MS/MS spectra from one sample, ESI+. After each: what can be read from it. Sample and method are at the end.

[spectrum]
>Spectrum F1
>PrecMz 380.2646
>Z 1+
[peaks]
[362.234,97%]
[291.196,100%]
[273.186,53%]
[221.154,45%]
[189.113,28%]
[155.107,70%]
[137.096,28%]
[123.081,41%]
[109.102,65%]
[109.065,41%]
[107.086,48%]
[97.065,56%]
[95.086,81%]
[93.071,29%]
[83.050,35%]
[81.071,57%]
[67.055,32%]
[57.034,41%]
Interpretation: Ion formula probably C18H38NO7+. Retention 10.3 min.
Peaks:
m/z 57.034 C3H5O+
m/z 67.055 C5H7+
m/z 81.071 C6H9+
m/z 83.050 C5H7O+
m/z 93.071 C7H9+
m/z 95.086 C7H11+
m/z 97.065 C6H9O+
m/z 107.086 C8H11+
m/z 109.065 C7H9O+
m/z 109.102 C8H13+
m/z 123.081 C8H11O+
m/z 137.096 C9H13O+
m/z 155.107 C9H15O2+
m/z 189.113 C9H17O4+
m/z 291.196 C18H27O3+ (loss of H11NO4)

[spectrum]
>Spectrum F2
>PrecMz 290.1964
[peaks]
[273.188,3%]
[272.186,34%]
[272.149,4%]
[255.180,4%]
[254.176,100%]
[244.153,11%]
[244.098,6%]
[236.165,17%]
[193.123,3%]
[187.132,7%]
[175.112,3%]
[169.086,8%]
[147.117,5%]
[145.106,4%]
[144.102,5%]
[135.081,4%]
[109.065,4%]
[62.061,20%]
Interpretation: Ion formula probably C14H28NO5+. The call may need more than this one scan. Retention 10.3 min.
Peaks:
m/z 147.117 C11H15+
m/z 236.165 C14H22NO2+ (loss of 3 H2O)
m/z 254.176 C14H24NO3+ (loss of 2 H2O)
m/z 272.186 C14H26NO4+ (loss of H2O)

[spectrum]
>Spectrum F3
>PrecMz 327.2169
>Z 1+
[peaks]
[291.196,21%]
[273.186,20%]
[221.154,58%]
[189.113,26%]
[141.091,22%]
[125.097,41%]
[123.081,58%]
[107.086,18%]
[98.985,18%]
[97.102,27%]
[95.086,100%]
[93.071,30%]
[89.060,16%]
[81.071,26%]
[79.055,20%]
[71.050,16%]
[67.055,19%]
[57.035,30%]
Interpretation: Neutral losses: 2 H2O to 291.196, 3 H2O to 273.186. By mass alone: 107.086 C8H11+, 97.102 C7H13+, 95.086 C7H11+, 93.071 C7H9+, 89.060 C4H9O2+, 81.071 C6H9+, 79.055 C6H7+, 71.050 C4H7O+, 67.055 C5H7+, 57.035 C3H5O+. Retention 10.3 min.

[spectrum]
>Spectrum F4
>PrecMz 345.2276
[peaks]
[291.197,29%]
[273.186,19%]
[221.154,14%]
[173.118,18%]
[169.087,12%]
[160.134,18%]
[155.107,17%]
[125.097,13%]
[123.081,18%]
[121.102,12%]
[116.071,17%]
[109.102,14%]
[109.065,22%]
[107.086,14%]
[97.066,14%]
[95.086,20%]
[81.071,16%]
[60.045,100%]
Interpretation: Ion formula probably C18H33O6+. Retention 10.3 min.
Peaks:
m/z 81.071 C6H9+
m/z 95.086 C7H11+
m/z 97.066 C6H9O+
m/z 107.086 C8H11+
m/z 109.065 C7H9O+
m/z 109.102 C8H13+
m/z 121.102 C9H13+
m/z 123.081 C8H11O+
m/z 125.097 C8H13O+
m/z 155.107 C9H15O2+
m/z 169.087 C9H13O3+
m/z 173.118 C9H17O3+
m/z 273.186 C18H25O2+ (loss of H8O4)
m/z 291.197 C18H27O3+ (loss of 3 H2O)

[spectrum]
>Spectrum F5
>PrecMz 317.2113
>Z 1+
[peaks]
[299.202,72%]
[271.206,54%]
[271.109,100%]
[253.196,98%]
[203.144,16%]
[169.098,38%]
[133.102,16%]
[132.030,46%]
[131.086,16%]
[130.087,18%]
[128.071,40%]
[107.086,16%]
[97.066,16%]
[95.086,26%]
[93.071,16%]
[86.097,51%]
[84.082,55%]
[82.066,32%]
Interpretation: Neutral losses: H2O to 299.202, CH2O2 to 271.206, CH2O2 + H2O to 253.196. By mass alone: 133.102 C10H13+, 131.086 C10H11+, 107.086 C8H11+, 97.066 C6H9O+, 95.086 C7H11+, 93.071 C7H9+, 86.097 C5H12N+, 84.082 C5H10N+, 82.066 C5H8N+. Retention 10.4 min.

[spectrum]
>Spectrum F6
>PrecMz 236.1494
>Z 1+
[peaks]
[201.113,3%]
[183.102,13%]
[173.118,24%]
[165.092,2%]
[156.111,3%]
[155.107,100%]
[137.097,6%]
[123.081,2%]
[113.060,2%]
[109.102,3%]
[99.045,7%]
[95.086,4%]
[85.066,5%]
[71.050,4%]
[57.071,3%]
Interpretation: Ion formula probably C10H22NO5+. Retention 10.4 min.
Peaks:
m/z 71.050 C4H7O+
m/z 85.066 C5H9O+
m/z 99.045 C5H7O2+
m/z 137.097 C9H13O+ (loss of CH9NO4)
m/z 155.107 C9H15O2+ (loss of CH7NO3)
m/z 173.118 C9H17O3+ (loss of CH5NO2)
m/z 183.102 C10H15O3+ (loss of 2 H2O + NH3)

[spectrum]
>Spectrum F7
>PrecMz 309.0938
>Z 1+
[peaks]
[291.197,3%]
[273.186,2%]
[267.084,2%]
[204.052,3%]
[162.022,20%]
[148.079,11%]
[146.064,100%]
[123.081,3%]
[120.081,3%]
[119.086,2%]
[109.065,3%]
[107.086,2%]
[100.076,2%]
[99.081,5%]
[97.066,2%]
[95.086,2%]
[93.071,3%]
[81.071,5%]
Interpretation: Tentative formulas, best first: C11H21N2O4S2+ 0.57. Top candidate: [M+H]+ of C11H20N2O4S2. If C11H21N2O4S2+: peaks explained: 162.022 C5H8NO3S+, 148.079 C6H14NOS+, 146.064 C6H12NOS+, 99.081 C6H11O+, 81.071 C6H9+. Retention 10.4 min.

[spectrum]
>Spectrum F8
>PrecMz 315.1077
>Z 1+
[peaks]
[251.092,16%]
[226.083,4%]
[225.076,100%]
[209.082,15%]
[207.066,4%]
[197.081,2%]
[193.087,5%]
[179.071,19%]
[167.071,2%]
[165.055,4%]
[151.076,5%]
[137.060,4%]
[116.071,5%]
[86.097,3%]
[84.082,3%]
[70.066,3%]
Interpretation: Ion formula probably C14H19O8+. Retention 10.3 min.
Peaks:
m/z 151.076 C9H11O2+
m/z 179.071 C10H11O3+
m/z 193.087 C11H13O3+
m/z 209.082 C11H13O4+
m/z 225.076 C11H13O5+ (loss of C3H6O3)
m/z 251.092 C13H15O5+ (loss of CH2O2 + H2O)

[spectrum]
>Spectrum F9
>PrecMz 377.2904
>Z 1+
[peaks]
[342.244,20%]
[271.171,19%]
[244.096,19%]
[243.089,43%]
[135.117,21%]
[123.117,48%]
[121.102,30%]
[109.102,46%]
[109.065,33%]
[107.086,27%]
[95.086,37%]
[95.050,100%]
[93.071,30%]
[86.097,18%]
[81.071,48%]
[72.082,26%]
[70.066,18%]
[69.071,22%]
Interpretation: By mass alone: 135.117 C10H15+, 123.117 C9H15+, 121.102 C9H13+, 109.102 C8H13+, 109.065 C7H9O+, 107.086 C8H11+, 95.086 C7H11+, 95.050 C6H7O+, 93.071 C7H9+, 86.097 C5H12N+, 81.071 C6H9+, 72.082 C4H10N+, 70.066 C4H8N+, 69.071 C5H9+. Retention 10.4 min.

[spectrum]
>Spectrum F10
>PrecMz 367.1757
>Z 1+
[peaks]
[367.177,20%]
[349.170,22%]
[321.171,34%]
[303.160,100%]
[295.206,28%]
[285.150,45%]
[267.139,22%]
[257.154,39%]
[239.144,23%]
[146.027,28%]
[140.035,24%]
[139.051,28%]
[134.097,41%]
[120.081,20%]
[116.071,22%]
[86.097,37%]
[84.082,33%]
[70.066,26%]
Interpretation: Neutral losses: CH2O2 to 321.171, CH2O2 + H2O to 303.160. By mass alone: 140.035 C6H6NO3+, 139.051 C6H7N2O2+, 134.097 C9H12N+, 120.081 C8H10N+, 116.071 C5H10NO2+, 86.097 C5H12N+, 84.082 C5H10N+, 70.066 C4H8N+. Retention 10.3 min.

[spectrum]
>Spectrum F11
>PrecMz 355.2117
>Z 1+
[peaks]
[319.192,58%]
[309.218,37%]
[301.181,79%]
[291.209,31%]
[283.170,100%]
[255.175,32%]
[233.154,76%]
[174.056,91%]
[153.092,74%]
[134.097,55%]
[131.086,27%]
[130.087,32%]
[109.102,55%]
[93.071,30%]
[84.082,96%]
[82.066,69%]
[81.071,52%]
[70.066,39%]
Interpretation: Neutral losses: 2 H2O to 319.192, 3 H2O to 301.181. By mass alone: 134.097 C9H12N+, 131.086 C10H11+, 109.102 C8H13+, 93.071 C7H9+, 84.082 C5H10N+, 82.066 C5H8N+, 81.071 C6H9+, 70.066 C4H8N+. Retention 10.3 min.

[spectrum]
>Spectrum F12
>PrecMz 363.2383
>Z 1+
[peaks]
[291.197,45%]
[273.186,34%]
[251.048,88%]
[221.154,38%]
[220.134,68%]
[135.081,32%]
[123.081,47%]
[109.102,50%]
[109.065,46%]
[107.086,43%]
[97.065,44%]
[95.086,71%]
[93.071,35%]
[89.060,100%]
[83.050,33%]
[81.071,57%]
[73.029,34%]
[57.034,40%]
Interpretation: By mass alone: 109.102 C8H13+, 109.065 C7H9O+, 107.086 C8H11+, 97.065 C6H9O+, 95.086 C7H11+, 93.071 C7H9+, 89.060 C4H9O2+, 83.050 C5H7O+, 81.071 C6H9+, 73.029 C3H5O2+, 57.034 C3H5O+. Retention 10.3 min.

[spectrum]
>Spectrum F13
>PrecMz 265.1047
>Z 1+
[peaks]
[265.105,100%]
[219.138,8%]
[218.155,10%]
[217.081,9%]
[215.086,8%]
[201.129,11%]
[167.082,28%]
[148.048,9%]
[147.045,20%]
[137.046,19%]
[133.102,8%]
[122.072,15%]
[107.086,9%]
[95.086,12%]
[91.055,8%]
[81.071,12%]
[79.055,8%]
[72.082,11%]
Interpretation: Likely formula C12H18O5 ([M+Na]+, ion C12H18NaO5+). Another ion of the same compound would help confirm this. Retention 10.4 min.
Peaks:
m/z 79.055 C6H7+
m/z 81.071 C6H9+
m/z 91.055 C7H7+
m/z 95.086 C7H11+
m/z 107.086 C8H11+
m/z 133.102 C10H13+
m/z 147.045 C9H7O2+
m/z 265.105 C12H18NaO5+ (precursor)

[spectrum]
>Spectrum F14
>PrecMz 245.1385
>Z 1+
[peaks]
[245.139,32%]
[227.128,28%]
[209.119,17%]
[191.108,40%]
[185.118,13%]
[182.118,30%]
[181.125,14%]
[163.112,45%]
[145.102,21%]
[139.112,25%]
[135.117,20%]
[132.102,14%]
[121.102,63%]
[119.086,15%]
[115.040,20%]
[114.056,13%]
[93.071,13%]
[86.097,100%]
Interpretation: Neutral losses: H2O to 227.128, 2 H2O to 209.119, 3 H2O to 191.108, C2H4O2 to 185.118. By mass alone: 135.117 C10H15+, 121.102 C9H13+, 115.040 C5H7O3+, 93.071 C7H9+, 86.097 C5H12N+. Retention 10.3 min.

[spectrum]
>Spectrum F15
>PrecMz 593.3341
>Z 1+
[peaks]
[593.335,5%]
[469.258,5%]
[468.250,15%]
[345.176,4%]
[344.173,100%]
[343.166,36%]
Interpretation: Likely formula C33H44N4O6 ([M+H]+, ion C33H45N4O6+). Retention 10.4 min.

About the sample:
Organism: Mus musculus
Acquired on: Q-Exactive
Study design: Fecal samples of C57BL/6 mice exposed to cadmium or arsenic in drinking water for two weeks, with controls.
Strain: C57BL/6
Medium: drinking water
Material: feces
Method: nanoLC Q-Exactive positive DDA
Time: 2 weeks exposure
Project: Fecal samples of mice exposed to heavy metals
